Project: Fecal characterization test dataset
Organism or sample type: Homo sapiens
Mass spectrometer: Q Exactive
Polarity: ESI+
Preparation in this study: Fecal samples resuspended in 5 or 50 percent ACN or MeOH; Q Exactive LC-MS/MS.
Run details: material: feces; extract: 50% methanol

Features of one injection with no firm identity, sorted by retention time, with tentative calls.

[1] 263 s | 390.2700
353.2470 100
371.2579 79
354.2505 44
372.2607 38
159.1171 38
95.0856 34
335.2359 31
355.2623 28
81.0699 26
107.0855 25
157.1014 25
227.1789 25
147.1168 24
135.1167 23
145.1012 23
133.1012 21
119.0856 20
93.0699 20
Tentatively CC(CCC(=O)O)C1CCC2C3C(O)C(O)C4CC(O)CCC4(C)C3CC(O)C12C or a related isomer (C24H40O6, [M+H-2H2O]+). What was isolated is the M+1 isotope of that ion. Estimated probability 0.59.

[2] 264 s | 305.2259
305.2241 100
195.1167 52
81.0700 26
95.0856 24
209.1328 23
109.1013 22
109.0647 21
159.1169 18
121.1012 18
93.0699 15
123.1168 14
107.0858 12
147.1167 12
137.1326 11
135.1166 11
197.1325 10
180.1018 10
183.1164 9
Formula candidates: C23H29+ (score 0.63, explains 86%). Under C23H29+: peaks explained: 209.1328 C16H17+, 197.1325 C15H17+, 195.1167 C15H15+, 183.1164 C14H15+, 159.1169 C12H15+, 147.1167 C11H15+, 137.1326 C10H17+, 135.1166 C10H15+, 123.1168 C9H15+, 121.1012 C9H13+, 109.1013 C8H13+, 107.0858 C8H11+, 95.0856 C7H11+, 93.0699 C7H9+, 81.0700 C6H9+. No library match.

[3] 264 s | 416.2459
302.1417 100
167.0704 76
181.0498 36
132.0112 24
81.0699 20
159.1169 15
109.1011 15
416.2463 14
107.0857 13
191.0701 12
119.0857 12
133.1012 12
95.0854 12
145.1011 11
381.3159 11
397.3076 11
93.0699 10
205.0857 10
Formula candidates: C21H38NO5S+ (score 0.73, explains 88%). The first would be C21H37NO5S as [M+H]+. Under C21H38NO5S+: fragments: 302.1417 C14H24NO4S+, 205.0857 C12H13O3+, 191.0701 C11H11O3+, 181.0498 C9H9O4+, 167.0704 C9H11O3+, 159.1169 C12H15+, 145.1011 C11H13+, 133.1012 C10H13+, 132.0112 C4H6NO2S+, 119.0857 C9H11+, 109.1011 C8H13+, 107.0857 C8H11+, 95.0854 C7H11+, 93.0699 C7H9+, 81.0699 C6H9+. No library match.

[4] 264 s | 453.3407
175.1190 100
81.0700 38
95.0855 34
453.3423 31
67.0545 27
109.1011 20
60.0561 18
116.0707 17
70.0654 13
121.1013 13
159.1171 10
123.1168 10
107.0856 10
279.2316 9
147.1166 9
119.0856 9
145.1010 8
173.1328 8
Small ions: 173.1328 C13H17+, 159.1171 C12H15+, 147.1166 C11H15+, 145.1010 C11H13+, 123.1168 C9H15+, 121.1013 C9H13+, 119.0856 C9H11+, 116.0707 C5H10NO2+, 109.1011 C8H13+, 107.0856 C8H11+, 95.0855 C7H11+, 81.0700 C6H9+, 70.0654 C4H8N+, 67.0545 C5H7+. No confident formula. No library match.

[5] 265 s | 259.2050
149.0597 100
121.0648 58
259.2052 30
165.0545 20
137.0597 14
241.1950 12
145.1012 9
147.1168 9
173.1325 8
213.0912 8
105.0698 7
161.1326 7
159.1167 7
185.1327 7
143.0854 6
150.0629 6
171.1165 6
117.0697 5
Best ion formula, uncertain: C18H27O+. Some main peaks are unassigned, so the spectrum may be mixed.

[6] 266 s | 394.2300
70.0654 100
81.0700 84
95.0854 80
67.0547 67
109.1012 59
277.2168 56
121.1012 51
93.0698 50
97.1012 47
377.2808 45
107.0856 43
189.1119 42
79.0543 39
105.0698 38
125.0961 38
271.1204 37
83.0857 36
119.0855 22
Small ions: 125.0961 C8H13O+, 121.1012 C9H13+, 119.0855 C9H11+, 109.1012 C8H13+, 107.0856 C8H11+, 105.0698 C8H9+, 97.1012 C7H13+, 95.0854 C7H11+, 93.0698 C7H9+, 83.0857 C6H11+, 81.0700 C6H9+, 79.0543 C6H7+, 70.0654 C4H8N+, 67.0547 C5H7+. Commonly read as 70.0654 (proline immonium), though other structures fit. No confident formula. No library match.

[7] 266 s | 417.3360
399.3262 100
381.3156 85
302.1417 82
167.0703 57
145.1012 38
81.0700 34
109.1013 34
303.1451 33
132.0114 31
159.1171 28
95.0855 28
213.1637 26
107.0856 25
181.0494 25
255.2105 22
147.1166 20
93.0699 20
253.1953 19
Tentatively 5beta-Bufol, CC(CCCC(C)(O)CO)C1CCC2C3C(O)CC4CC(O)CCC4(C)C3CC(O)C12C or a related isomer (C27H48O5, [M+H-2H2O]+). Class: Steroids and steroid derivatives. Estimated probability 0.68.
Peak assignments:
  81.0700 C6H9+
  93.0699 C7H9+
  95.0855 C7H11+
  107.0856 C8H11+
  109.1013 C8H13+
  145.1012 C11H13+
  147.1166 C11H15+
  159.1171 C12H15+
  167.0703 C9H11O3+
  213.1637 C16H21+
  255.2105 C19H27+
  381.3156 C27H41O+
  399.3262 C27H43O2+

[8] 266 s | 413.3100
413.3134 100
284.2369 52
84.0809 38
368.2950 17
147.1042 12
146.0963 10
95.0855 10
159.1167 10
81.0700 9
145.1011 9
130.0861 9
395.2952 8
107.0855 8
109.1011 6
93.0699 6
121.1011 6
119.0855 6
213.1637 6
Small ions: 159.1167 C12H15+, 146.0963 C10H12N+, 145.1011 C11H13+, 130.0861 C6H12NO2+, 121.1011 C9H13+, 119.0855 C9H11+, 109.1011 C8H13+, 107.0855 C8H11+, 95.0855 C7H11+, 93.0699 C7H9+, 84.0809 C5H10N+, 81.0700 C6H9+. Commonly read as 84.0809 (lysine or pipecolate immonium), though other structures fit. No confident formula. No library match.

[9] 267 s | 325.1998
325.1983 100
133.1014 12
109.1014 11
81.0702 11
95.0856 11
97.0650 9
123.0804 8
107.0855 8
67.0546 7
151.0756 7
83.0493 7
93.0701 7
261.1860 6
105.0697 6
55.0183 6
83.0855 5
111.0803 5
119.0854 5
Small ions: 151.0756 C9H11O2+, 133.1014 C10H13+, 123.0804 C8H11O+, 119.0854 C9H11+, 111.0803 C7H11O+, 109.1014 C8H13+, 107.0855 C8H11+, 105.0697 C8H9+, 97.0650 C6H9O+, 95.0856 C7H11+, 93.0701 C7H9+, 83.0855 C6H11+, 83.0493 C5H7O+, 81.0702 C6H9+, 67.0546 C5H7+, 55.0183 C3H3O+. No confident formula. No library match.

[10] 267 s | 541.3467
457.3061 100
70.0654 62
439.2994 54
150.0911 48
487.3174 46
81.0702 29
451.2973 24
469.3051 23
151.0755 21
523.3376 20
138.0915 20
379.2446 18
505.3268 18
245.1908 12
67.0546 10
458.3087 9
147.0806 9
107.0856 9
Best ion formula, uncertain: C28H49N2O8+. Estimated probability 0.59.
Peak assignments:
  67.0546 C5H7+
  70.0654 C4H8N+
  81.0702 C6H9+
  107.0856 C8H11+
  138.0915 C8H12NO+
  147.0806 C10H11O+
  150.0911 C9H12NO+
  151.0755 C9H11O2+
  245.1908 C17H25O+
  379.2446 C17H35N2O7+
  457.3061 C27H41N2O4+
  469.3051 C28H41N2O4+
  487.3174 C28H43N2O5+
  505.3268 C28H45N2O6+
  523.3376 C28H47N2O7+

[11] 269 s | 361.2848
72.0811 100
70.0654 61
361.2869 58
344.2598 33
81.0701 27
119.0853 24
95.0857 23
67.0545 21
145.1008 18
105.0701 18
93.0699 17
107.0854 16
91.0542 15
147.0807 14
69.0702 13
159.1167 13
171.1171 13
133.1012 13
Composition C22H37N2O2+; not identified further. A better scan would help confirm this. Estimated probability 0.95.
Peak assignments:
  67.0545 C5H7+
  69.0702 C5H9+
  70.0654 C4H8N+
  72.0811 C4H10N+
  81.0701 C6H9+
  91.0542 C7H7+
  93.0699 C7H9+
  95.0857 C7H11+
  105.0701 C8H9+
  107.0854 C8H11+
  119.0853 C9H11+
  133.1012 C10H13+
  145.1008 C11H13+
  147.0807 C10H11O+
  159.1167 C12H15+
  171.1171 C13H15+
  361.2869 C22H37N2O2+ (precursor)

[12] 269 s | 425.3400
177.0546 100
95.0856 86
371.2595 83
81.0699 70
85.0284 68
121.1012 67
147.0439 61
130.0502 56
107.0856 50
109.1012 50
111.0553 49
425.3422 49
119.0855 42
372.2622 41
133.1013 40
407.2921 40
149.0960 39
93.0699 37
Small ions: 149.0960 C10H13O+, 133.1013 C10H13+, 130.0502 C5H8NO3+, 121.1012 C9H13+, 119.0855 C9H11+, 111.0553 C5H7N2O+, 109.1012 C8H13+, 107.0856 C8H11+, 95.0856 C7H11+, 93.0699 C7H9+, 85.0284 C4H5O2+, 81.0699 C6H9+. No confident formula. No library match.

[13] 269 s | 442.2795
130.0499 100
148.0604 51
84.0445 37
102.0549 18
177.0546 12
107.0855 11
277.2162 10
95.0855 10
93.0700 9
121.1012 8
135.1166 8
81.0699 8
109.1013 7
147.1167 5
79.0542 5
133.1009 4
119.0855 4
Ion C23H40NO7+, likely [M+H]+ of C23H39NO7; structure open. Estimated probability 0.75.
Peak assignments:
  79.0542 C6H7+
  81.0699 C6H9+
  84.0445 C4H6NO+
  93.0700 C7H9+
  95.0855 C7H11+
  102.0549 C4H8NO2+
  107.0855 C8H11+
  109.1013 C8H13+
  119.0855 C9H11+
  121.1012 C9H13+
  130.0499 C5H8NO3+
  133.1009 C10H13+
  135.1166 C10H15+
  147.1167 C11H15+
  148.0604 C5H10NO4+
  177.0546 C10H9O3+
  277.2162 C18H29O2+

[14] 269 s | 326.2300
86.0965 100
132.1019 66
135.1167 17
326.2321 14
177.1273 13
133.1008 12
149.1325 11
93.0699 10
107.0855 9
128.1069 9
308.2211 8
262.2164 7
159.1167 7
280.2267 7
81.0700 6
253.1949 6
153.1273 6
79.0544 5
Small ions: 132.1019 C6H14NO2+, 128.1069 C7H14NO+, 107.0855 C8H11+, 93.0699 C7H9+, 86.0965 C5H12N+, 81.0700 C6H9+. Commonly read as 86.0965 (leucine or isoleucine immonium), though other structures fit. Formula candidates: C16H33NNaO4+ (score 0.18, explains 85%). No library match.

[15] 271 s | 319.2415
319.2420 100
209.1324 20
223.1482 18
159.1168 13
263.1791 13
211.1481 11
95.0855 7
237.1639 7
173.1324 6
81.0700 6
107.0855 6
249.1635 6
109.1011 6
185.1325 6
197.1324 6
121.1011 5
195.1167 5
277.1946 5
Best ion formula, uncertain: C24H31+. Estimated probability 0.77.
Peak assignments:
  81.0700 C6H9+
  95.0855 C7H11+
  107.0855 C8H11+
  109.1011 C8H13+
  121.1011 C9H13+
  159.1168 C12H15+
  173.1324 C13H17+
  185.1325 C14H17+
  195.1167 C15H15+
  197.1324 C15H17+
  209.1324 C16H17+
  211.1481 C16H19+
  223.1482 C17H19+
  237.1639 C18H21+
  249.1635 C19H21+
  263.1791 C20H23+
  277.1946 C21H25+
  319.2420 C24H31+ (precursor)

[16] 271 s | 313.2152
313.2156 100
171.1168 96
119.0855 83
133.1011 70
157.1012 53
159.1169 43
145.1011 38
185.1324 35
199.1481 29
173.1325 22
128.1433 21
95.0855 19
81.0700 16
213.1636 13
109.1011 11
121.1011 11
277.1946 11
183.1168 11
Best ion formula, uncertain: C21H29O2+. Estimated probability 0.81.
Peak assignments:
  81.0700 C6H9+
  95.0855 C7H11+
  109.1011 C8H13+
  119.0855 C9H11+
  121.1011 C9H13+
  133.1011 C10H13+
  145.1011 C11H13+
  157.1012 C12H13+
  159.1169 C12H15+
  171.1168 C13H15+
  173.1325 C13H17+
  183.1168 C14H15+
  185.1324 C14H17+
  199.1481 C15H19+
  213.1636 C16H21+
  277.1946 C21H25+
  313.2156 C21H29O2+ (precursor)

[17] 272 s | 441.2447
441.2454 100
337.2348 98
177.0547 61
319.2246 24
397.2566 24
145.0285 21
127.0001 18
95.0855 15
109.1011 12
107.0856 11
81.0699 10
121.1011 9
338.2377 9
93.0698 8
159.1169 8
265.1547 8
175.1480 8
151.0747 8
Ion C21H38NaO8+, likely [M+Na]+ of C21H38O8; structure open. Estimated probability 0.78.
Peak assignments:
  81.0699 C6H9+
  93.0698 C7H9+
  95.0855 C7H11+
  107.0856 C8H11+
  109.1011 C8H13+
  121.1011 C9H13+
  127.0001 C3H4NaO4+
  145.0285 C9H5O2+
  151.0747 C9H11O2+
  159.1169 C12H15+
  175.1480 C13H19+
  177.0547 C10H9O3+
  319.2246 C18H32NaO3+
  337.2348 C18H34NaO4+
  397.2566 C20H38NaO6+
  441.2454 C21H38NaO8+ (precursor)

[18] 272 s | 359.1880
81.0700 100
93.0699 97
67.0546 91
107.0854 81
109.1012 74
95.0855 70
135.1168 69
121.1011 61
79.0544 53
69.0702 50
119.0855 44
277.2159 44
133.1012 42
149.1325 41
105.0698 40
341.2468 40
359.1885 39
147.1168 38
Small ions: 149.1325 C11H17+, 147.1168 C11H15+, 135.1168 C10H15+, 133.1012 C10H13+, 121.1011 C9H13+, 119.0855 C9H11+, 109.1012 C8H13+, 107.0854 C8H11+, 105.0698 C8H9+, 95.0855 C7H11+, 93.0699 C7H9+, 81.0700 C6H9+, 79.0544 C6H7+, 69.0702 C5H9+, 67.0546 C5H7+. Formula candidates: C18H31O5S+ (score 0.33, explains 96%); C21H28ClN2O+ (score 0.12, explains 91%). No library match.

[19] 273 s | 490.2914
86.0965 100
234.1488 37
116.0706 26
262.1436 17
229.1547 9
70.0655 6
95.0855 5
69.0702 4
Best ion formula, uncertain: C26H40N3O6+. Class: Carboxylic acids and derivatives. Estimated probability 0.86.
Peak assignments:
  69.0702 C5H9+
  70.0655 C4H8N+
  86.0965 C5H12N+
  95.0855 C7H11+
  116.0706 C5H10NO2+
  229.1547 C11H21N2O3+
  234.1488 C14H20NO2+
  262.1436 C15H20NO3+

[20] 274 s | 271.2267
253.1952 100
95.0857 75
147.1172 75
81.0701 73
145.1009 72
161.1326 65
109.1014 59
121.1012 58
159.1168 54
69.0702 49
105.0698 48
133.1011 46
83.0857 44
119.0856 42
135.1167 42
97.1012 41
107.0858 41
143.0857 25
Best ion formula, uncertain: C16H31O3+. Estimated probability 0.66.
Peak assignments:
  69.0702 C5H9+
  81.0701 C6H9+
  83.0857 C6H11+
  95.0857 C7H11+
  97.1012 C7H13+
  105.0698 C8H9+
  107.0858 C8H11+
  109.1014 C8H13+
  119.0856 C9H11+
  121.1012 C9H13+
  133.1011 C10H13+
  135.1167 C10H15+
  145.1009 C11H13+
  147.1172 C11H15+

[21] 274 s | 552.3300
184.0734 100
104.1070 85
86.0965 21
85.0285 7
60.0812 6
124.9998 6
Tentatively the lipid LPC 18:2;O2 (C26H50NO9P, [M+H]+). Estimated probability 0.90.
Peak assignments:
  60.0812 C3H10N+
  85.0285 C4H5O2+
  86.0965 C5H12N+
  104.1070 C5H14NO+
  124.9998 C2H6O4P+
  184.0734 C5H15NO4P+

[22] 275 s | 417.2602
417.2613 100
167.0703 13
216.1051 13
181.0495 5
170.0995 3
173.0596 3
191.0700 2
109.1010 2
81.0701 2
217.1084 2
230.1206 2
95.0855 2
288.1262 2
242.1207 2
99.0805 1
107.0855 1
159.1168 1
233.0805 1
Best ion formula, uncertain: C23H38NaO5+. Estimated probability 0.54.
Peak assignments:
  81.0701 C6H9+
  95.0855 C7H11+
  99.0805 C6H11O+
  107.0855 C8H11+
  109.1010 C8H13+
  159.1168 C12H15+
  167.0703 C9H11O3+
  173.0596 C11H9O2+
  181.0495 C9H9O4+
  191.0700 C11H11O3+
  417.2613 C23H38NaO5+ (precursor)

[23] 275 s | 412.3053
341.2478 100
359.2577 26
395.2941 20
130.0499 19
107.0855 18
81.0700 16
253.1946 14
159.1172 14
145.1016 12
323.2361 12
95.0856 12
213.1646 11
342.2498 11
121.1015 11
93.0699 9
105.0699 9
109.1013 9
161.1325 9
[M+NH4]+ of C23H38O5; best candidate, uncertain: Norcholic acid, CC(CC(=O)O)C1CCC2C3C(O)CC4CC(O)CCC4(C)C3CC(O)C12C. Class: Steroids and steroid derivatives. Estimated probability 0.51.
Peak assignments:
  81.0700 C6H9+
  93.0699 C7H9+
  95.0856 C7H11+
  105.0699 C8H9+
  107.0855 C8H11+
  109.1013 C8H13+
  121.1015 C9H13+
  145.1016 C11H13+
  159.1172 C12H15+
  161.1325 C12H17+
  213.1646 C16H21+
  323.2361 C23H31O+
  341.2478 C23H33O2+
  359.2577 C23H35O3+
Possible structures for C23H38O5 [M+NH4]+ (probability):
  Norcholic acid, CC(CC(=O)O)C1CCC2C3C(O)CC4CC(O)CCC4(C)C3CC(O)C12C (0.51)
  CC(CCC(=O)O)C1CCC2C1C(O)CC1C2C(O)CC2CC(O)CCC21C (0.08)
  CC(CCC(=O)O)C1CCC2C3C(O)CC4CC(O)CCC4C3CC(O)C12C (0.05)
  Noravicholic acid, CC(CC(=O)O)C1C(O)CC2C3C(O)CC4CC(O)CCC4(C)C3CCC21C (0.04)
  CC(CCC(=O)O)C1C(O)CC2C1CCC1C2C(O)CC2CC(O)CCC21C (0.04)
  something else (0.28)

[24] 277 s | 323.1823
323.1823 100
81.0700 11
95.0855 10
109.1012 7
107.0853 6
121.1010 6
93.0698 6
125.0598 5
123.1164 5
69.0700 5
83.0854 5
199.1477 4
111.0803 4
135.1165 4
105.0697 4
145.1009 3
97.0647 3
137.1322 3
Best ion formula, uncertain: C16H28NaO5+. This ion alone may not settle the call. Estimated probability 0.70.
Peak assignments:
  69.0700 C5H9+
  81.0700 C6H9+
  83.0854 C6H11+
  93.0698 C7H9+
  95.0855 C7H11+
  97.0647 C6H9O+
  105.0697 C8H9+
  107.0853 C8H11+
  109.1012 C8H13+
  111.0803 C7H11O+
  121.1010 C9H13+
  123.1164 C9H15+
  125.0598 C7H9O2+
  135.1165 C10H15+
  137.1322 C10H17+
  145.1009 C11H13+
  199.1477 C15H19+
  323.1823 C16H28NaO5+ (precursor)

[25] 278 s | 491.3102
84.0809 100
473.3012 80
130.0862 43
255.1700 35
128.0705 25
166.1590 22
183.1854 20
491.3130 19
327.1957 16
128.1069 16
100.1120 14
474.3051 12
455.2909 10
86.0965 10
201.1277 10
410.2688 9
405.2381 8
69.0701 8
Best ion formula, uncertain: C27H43N2O6+. Estimated probability 0.77.
Peak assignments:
  69.0701 C5H9+
  84.0809 C5H10N+
  86.0965 C5H12N+
  100.1120 C6H14N+
  128.0705 C6H10NO2+
  128.1069 C7H14NO+
  130.0862 C6H12NO2+
  166.1590 C11H20N+
  183.1854 C11H23N2+
  201.1277 C14H17O+
  255.1700 C13H23N2O3+
  327.1957 C21H27O3+
  405.2381 C22H33N2O5+
  410.2688 C26H36NO3+
  455.2909 C27H39N2O4+
  473.3012 C27H41N2O5+
  491.3130 C27H43N2O6+ (precursor)
